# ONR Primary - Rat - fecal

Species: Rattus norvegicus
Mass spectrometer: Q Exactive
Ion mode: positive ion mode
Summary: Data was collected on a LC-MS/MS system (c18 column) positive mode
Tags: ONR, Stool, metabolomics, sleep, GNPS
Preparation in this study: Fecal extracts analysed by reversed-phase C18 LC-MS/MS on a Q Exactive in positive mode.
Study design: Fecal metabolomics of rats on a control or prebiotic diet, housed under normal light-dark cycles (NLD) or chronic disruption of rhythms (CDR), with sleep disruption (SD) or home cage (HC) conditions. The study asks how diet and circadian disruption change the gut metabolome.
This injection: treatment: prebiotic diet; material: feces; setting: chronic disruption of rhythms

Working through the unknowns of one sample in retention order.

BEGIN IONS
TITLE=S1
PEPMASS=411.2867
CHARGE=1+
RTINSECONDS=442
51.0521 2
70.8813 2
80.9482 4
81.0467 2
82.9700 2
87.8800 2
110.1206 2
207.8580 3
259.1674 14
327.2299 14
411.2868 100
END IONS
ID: Best ion formula, uncertain: C25H40NaO3+. This scan alone may not settle the call.
Peak formulas, by exact mass: 259.1674: C15H24NaO2+; 327.2299: C20H32NaO2+ loss of C5H8O; 411.2868: precursor

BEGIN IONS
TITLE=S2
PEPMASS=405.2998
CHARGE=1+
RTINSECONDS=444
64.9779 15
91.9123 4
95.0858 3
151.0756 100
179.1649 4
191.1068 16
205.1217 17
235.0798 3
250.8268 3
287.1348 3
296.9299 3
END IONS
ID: Tentatively 11'-Carboxy-gamma-chromanol, Cc1c(O)cc2c(c1C)OC(C)(CCCC(C)CCCC(C)CCC(=O)O)CC2 or a related isomer (C25H40O4, [M+H]+).
Peak formulas, by exact mass: 151.0756: C9H11O2+; 191.1068: C12H15O2+; 205.1217: C13H17O2+
Structure candidates for C25H40O4 [M+H]+, most likely first: 11'-Carboxy-gamma-chromanol, Cc1c(O)cc2c(c1C)OC(C)(CCCC(C)CCCC(C)CCC(=O)O)CC2 (69%); not listed (31%)

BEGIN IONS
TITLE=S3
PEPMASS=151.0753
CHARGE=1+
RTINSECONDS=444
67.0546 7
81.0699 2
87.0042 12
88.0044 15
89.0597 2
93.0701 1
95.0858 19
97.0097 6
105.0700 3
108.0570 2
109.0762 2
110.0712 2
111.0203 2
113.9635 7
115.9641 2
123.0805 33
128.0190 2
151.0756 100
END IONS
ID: The ion is C9H11O2+. This scan alone may not settle the call.
Peak formulas, by exact mass: 67.0546: C5H7+ loss of C4H4O2; 81.0699: C6H9+ loss of C3H2O2; 93.0701: C7H9+ loss of C2H2O2; 95.0858: C7H11+ loss of C2O2; 105.0700: C8H9+ loss of CH2O2; 123.0805: C8H11O+ loss of CO; 151.0756: precursor

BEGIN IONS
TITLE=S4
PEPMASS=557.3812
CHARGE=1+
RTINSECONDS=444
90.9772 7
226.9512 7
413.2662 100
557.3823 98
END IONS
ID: Best ion formula, uncertain: C32H54NaO6+.
Peak formulas, by exact mass: 413.2662: C24H38NaO4+; 557.3823: precursor
Structure candidates for C32H54O6 [M+Na]+, most likely first: CCC(C)(C)C(=O)OC12CC3CC(OC(C)OC4CCCCC4)(C1)CC(OC(C)OC1CCCCC1)(C3)C2 (24%); not listed (76%)

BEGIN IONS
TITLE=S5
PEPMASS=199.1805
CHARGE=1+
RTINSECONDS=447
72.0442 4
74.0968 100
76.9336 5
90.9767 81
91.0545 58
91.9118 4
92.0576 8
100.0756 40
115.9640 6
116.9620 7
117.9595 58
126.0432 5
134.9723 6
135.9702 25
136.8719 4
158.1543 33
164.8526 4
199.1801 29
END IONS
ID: Best ion formula, uncertain: C11H23N2O+. Likely class: Organic carbonic acids and derivatives.
Peak formulas, by exact mass: 74.0968: C4H12N+; 91.0545: C7H7+; 100.0756: C5H10NO+ loss of C6H13N; 158.1543: C9H20NO+ loss of C2H3N; 199.1801: precursor

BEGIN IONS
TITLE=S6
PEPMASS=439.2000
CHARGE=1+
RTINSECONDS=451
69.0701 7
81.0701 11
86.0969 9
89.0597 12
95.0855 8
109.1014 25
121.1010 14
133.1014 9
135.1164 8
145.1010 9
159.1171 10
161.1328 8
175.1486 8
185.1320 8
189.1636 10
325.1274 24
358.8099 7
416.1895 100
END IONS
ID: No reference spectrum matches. No confident formula. Small ions: 161.1328 C12H17+, 159.1171 C12H15+, 145.1010 C11H13+, 135.1164 C10H15+, 133.1014 C10H13+, 121.1010 C9H13+, 109.1014 C8H13+, 95.0855 C7H11+, 89.0597 C4H9O2+, 86.0969 C5H12N+, 81.0701 C6H9+, 69.0701 C5H9+.

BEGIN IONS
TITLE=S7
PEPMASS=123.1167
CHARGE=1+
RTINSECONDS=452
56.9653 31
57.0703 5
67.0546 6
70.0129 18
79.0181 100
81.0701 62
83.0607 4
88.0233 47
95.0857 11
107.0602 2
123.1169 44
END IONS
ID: Best ion formula, uncertain: C9H15+. Some main peaks are unassigned, so the spectrum may be mixed.

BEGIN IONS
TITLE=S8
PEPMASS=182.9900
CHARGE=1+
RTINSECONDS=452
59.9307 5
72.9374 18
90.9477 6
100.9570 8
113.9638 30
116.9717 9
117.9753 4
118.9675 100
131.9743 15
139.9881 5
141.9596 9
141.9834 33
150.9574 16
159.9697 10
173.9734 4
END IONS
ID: Reads as inorganic or metal-containing ion.

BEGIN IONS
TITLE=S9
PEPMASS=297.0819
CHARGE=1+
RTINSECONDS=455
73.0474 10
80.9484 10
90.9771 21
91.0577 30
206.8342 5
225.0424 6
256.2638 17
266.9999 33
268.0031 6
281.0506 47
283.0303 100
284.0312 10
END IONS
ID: Likely iron adduct ion: FeC10H25O4S+.

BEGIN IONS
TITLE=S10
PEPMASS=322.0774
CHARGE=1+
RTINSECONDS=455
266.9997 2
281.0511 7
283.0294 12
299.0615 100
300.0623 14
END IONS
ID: Reads as siloxane background ion.

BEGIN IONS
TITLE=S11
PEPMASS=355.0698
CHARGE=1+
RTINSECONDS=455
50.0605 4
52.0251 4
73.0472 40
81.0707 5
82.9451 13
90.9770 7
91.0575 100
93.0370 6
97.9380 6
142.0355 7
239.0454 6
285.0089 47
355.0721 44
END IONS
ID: Reads as siloxane background ion.

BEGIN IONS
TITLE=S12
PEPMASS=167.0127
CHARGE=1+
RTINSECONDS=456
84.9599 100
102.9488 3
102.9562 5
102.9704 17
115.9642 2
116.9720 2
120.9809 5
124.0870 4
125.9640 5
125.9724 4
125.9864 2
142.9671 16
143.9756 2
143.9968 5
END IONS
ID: Reads as inorganic or metal-containing ion.

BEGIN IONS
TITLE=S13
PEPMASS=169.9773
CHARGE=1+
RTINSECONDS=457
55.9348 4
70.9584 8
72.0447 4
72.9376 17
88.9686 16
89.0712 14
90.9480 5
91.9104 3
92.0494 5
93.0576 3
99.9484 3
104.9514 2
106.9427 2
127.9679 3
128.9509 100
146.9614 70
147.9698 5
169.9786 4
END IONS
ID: Reads as inorganic or metal-containing ion.

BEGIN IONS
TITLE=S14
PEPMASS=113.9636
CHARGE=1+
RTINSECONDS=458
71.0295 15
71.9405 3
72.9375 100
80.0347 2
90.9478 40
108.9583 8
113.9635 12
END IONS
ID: Likely iron adduct ion: FeC2H4NO+.

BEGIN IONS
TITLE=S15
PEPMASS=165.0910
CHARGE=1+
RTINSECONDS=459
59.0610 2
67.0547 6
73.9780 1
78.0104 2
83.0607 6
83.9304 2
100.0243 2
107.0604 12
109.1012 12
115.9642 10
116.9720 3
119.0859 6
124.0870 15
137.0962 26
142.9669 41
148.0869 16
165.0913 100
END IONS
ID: The ion is C10H13O2+.

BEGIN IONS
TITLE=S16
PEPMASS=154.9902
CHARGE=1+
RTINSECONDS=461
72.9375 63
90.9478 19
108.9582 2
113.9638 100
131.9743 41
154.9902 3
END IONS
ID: Reads as inorganic or metal-containing ion.

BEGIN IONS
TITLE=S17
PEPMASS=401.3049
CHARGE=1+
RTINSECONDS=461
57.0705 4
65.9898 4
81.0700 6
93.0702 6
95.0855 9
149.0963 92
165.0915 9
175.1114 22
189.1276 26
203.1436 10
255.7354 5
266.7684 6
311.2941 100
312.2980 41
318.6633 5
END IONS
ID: Likely formula C26H40O3 ([M+H]+, ion C26H41O3+).
Peak formulas, by exact mass: 57.0705: C4H9+; 81.0700: C6H9+; 93.0702: C7H9+; 95.0855: C7H11+; 149.0963: C10H13O+; 165.0915: C10H13O2+; 175.1114: C12H15O+; 189.1276: C13H17O+; 203.1436: C14H19O+

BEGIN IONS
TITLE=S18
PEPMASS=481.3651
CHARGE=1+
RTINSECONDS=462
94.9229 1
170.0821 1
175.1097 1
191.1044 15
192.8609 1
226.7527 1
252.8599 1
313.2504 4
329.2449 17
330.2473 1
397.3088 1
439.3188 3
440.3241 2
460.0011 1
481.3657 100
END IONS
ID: Best ion formula, uncertain: C30H50NaO3+.
Peak formulas, by exact mass: 175.1097: C10H16NaO+; 191.1044: C10H16NaO2+; 313.2504: C20H34NaO+; 329.2449: C20H34NaO2+; 439.3188: C27H44NaO3+ loss of C3H6; 481.3657: precursor

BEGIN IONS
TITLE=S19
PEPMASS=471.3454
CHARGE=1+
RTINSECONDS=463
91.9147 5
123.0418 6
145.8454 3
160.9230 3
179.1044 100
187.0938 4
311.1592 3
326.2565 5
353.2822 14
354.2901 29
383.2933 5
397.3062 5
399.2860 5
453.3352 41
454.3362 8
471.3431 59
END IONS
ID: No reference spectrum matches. Ranked ion formulas (unconfirmed): C28H48NaO4+ (69% of fragment height). Precursor loses H2O to 453.3352.

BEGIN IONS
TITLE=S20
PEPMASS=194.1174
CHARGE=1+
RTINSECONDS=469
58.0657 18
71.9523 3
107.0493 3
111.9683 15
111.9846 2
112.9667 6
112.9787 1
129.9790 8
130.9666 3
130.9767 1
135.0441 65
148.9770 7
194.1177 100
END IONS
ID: Likely formula C11H16NO2 ([M]+, ion C11H16NO2+).
Peak formulas, by exact mass: 58.0657: C3H8N+; 107.0493: C7H7O+ loss of C4H9NO; 135.0441: C8H7O2+ loss of C3H9N; 194.1177: precursor
Structure candidates for C11H16NO2 [M]+, most likely first: (4-carboxyphenyl)methyl-trimethylazanium, C[N+](C)(C)Cc1ccc(C(=O)O)cc1 (53%); not listed (47%)

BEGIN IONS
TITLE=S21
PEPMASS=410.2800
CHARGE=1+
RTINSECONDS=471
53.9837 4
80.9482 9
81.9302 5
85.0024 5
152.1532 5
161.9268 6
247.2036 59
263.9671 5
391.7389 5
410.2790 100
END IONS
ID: Best ion formula, uncertain: C25H36N3O2+.
Peak formulas, by exact mass: 85.0024: C2HN2O2+; 247.2036: C15H25N3+•; 410.2790: precursor

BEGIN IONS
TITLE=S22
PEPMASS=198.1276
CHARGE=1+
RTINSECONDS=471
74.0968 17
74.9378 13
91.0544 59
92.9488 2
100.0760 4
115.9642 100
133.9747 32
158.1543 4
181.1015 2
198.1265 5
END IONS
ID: The ion is C14H16N+. Some main peaks are unassigned, so the spectrum may be mixed.

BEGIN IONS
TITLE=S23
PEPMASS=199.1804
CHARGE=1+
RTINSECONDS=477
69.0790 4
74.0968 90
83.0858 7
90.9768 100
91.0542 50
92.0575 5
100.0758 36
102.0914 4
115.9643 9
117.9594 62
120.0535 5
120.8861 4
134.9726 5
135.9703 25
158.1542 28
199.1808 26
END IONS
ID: Best ion formula, uncertain: C11H23N2O+.
Peak formulas, by exact mass: 74.0968: C4H12N+; 83.0858: C6H11+; 91.0542: C7H7+; 100.0758: C5H10NO+ loss of C6H13N; 158.1542: C9H20NO+ loss of C2H3N; 199.1808: precursor
Structure candidates for C11H22N2O [M+H]+, most likely first: 3-cyclohexyl-1,1-diethylurea, CCN(CC)C(=O)NC1CCCCC1 (49%); not listed (51%)

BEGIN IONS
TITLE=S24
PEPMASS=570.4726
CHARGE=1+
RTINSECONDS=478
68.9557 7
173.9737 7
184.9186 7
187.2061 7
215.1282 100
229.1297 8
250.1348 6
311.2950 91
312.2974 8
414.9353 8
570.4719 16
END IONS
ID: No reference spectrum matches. Ranked ion formulas (unconfirmed): C33H64NO6+ (60% of fragment height). If C33H64NO6+: main product ions: 311.2950 C20H39O2+, 215.1282 C11H19O4+, 187.2061 C12H27O+.

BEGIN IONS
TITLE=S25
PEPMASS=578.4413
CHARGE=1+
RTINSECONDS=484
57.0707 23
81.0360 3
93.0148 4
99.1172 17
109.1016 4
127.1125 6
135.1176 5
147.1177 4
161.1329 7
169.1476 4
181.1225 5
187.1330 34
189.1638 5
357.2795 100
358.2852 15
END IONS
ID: Likely formula C34H56O6 ([M+NH4]+, ion C34H60NO6+).
Peak formulas, by exact mass: 57.0707: C4H9+; 99.1172: C7H15+; 109.1016: C8H13+; 127.1125: C8H15O+; 135.1176: C10H15+; 161.1329: C12H17+; 181.1225: C11H17O2+; 187.1330: C10H19O3+; 189.1638: C14H21+; 357.2795: C24H37O2+
